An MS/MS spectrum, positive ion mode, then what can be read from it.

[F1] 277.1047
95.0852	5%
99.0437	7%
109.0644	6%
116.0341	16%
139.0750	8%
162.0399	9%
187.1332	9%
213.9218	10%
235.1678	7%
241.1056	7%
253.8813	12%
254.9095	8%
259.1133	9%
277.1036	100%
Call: Ion formula probably C13H18NaO5+. This scan alone may not settle the call. Elutes at 1.9 min.

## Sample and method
Instrument: Q Exactive
Study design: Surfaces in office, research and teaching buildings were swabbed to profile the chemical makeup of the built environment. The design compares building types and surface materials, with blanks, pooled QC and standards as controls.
Method: C18 positive ESI Q Exactive Plus
Run type: pooled QC
Project: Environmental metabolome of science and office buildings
Tags: built environment
